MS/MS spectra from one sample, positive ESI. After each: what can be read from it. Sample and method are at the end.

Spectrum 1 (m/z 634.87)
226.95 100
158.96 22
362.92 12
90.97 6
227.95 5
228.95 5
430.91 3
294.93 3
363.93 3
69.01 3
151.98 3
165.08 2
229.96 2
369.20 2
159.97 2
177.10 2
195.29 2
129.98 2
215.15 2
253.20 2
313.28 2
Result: Likely inorganic or metal-containing ion. This scan alone may not settle the call. Retention 49.3 min.

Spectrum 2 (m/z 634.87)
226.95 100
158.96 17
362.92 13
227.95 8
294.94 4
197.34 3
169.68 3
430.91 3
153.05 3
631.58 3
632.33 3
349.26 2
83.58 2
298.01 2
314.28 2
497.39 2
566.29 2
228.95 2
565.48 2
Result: Likely inorganic or metal-containing ion. This scan alone may not settle the call. Retention 47.2 min.

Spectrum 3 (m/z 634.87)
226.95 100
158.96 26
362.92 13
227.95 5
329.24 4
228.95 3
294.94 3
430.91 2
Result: Likely inorganic or metal-containing ion. This scan alone may not settle the call. Retention 50.3 min.

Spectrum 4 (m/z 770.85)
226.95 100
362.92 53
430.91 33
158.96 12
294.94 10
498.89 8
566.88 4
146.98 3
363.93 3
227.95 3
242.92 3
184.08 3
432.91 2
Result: Reads as salt cluster ion (C11H7O18F6Na10+). This scan alone may not settle the call. Retention 50.4 min.

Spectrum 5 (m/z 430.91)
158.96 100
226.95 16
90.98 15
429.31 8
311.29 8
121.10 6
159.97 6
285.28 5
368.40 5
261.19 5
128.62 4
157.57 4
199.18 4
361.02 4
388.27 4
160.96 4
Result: Likely inorganic or metal-containing ion. This scan alone may not settle the call. Retention 48.2 min.

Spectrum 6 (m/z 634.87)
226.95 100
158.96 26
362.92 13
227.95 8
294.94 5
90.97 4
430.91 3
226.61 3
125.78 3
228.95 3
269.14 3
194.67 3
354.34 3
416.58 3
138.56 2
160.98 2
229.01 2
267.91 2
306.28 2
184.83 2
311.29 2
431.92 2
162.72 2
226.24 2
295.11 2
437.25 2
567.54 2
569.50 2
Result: Likely inorganic or metal-containing ion. This scan alone may not settle the call. Retention 47.8 min.

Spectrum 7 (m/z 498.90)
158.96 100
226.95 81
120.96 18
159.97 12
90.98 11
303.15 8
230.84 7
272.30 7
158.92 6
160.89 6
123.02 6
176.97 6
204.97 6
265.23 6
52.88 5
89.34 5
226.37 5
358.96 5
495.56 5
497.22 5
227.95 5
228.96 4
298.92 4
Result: Likely inorganic or metal-containing ion. This scan alone may not settle the call. Retention 50.7 min.

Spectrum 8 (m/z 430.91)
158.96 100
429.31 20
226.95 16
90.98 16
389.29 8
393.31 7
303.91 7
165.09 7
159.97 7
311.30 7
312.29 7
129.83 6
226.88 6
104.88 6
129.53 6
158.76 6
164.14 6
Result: Likely inorganic or metal-containing ion. This scan alone may not settle the call. Retention 47.6 min.

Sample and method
Source: Homo sapiens
Acquired on: maXis
Study design: Sputum samples from people with cystic fibrosis are compared with samples from non-CF (healthy) individuals by LC-MS/MS on a maXis instrument. The design supports a comparison of disease groups.
This injection: clinical group: non-CF healthy; material: sputum; method: maXis instrument, HPLC
Study: CF sputum HPLC CF v non-CF maxis
Tags: Cystic Fibrosis
